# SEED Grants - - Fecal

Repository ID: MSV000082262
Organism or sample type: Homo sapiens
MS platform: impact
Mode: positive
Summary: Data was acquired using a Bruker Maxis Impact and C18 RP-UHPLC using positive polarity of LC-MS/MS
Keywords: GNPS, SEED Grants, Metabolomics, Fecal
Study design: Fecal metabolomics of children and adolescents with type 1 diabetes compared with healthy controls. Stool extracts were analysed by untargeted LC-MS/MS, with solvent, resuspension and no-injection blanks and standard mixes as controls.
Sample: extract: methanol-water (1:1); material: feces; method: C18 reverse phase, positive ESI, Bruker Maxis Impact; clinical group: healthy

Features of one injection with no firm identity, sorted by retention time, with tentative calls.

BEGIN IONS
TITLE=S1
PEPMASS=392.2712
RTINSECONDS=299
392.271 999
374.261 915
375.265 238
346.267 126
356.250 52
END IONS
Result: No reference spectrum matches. Ranked ion formulas (unconfirmed): C23H39NO2P+, score 0.08. Mass differences fit H2O to 374.261, CH2O2 to 346.267.

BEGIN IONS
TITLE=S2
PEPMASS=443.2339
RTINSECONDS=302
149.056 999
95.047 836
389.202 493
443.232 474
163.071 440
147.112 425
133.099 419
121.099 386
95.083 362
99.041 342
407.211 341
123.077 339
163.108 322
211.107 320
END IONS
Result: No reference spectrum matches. No formula scored well. Mass differences fit 2 H2O to 407.211, 3 H2O to 389.202.

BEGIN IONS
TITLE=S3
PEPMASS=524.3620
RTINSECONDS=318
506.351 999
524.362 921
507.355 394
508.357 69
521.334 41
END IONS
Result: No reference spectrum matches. Ranked ion formulas (unconfirmed): C29H50NO7+, score 0.73. Top candidate: [M+H]+ of C29H49NO7. Mass differences fit H2O to 506.351.

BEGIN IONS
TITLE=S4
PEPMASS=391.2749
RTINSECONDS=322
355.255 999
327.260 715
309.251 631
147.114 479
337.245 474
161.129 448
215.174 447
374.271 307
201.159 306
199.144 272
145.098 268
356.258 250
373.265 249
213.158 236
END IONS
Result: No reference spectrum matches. No formula scored well. Mass differences fit H2O to 373.265, 2 H2O to 355.255, CH2O2 + H2O to 327.260.

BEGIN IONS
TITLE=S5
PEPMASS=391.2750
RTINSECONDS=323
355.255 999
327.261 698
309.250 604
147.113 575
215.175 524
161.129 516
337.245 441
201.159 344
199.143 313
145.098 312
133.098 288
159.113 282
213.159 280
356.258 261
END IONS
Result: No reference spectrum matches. Ranked ion formulas (unconfirmed): C18H39N4O3S+, score 0.24. Mass differences fit 2 H2O to 355.255, 3 H2O to 337.245.

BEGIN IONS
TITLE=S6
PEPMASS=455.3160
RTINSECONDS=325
455.316 999 C29H43O4+ precursor
437.307 241 C29H41O3+ (H2O lost)
438.307 103
393.315 31 C28H41O+ (CH2O3 lost)
419.298 20 C29H39O2+ (2 H2O lost)
163.073 19
439.311 16
453.352 15
452.348 14
394.319 14
453.233 13
453.265 12
95.084 12 C7H11+
452.263 11
END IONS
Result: Best ion formula, uncertain: C29H43O4+. Confidence 0.57.

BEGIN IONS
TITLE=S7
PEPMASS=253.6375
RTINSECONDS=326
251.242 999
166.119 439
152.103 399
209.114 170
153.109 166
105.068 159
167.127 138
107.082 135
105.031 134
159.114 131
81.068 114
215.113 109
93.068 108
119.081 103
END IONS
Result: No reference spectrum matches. No formula scored well.

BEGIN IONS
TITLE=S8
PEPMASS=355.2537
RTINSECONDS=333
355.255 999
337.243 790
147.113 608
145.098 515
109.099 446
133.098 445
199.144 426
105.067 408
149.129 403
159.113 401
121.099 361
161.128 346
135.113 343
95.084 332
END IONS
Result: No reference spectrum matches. Ranked ion formulas (unconfirmed): C19H36N2O2P+, score 0.18. Mass differences fit H2O to 337.243.
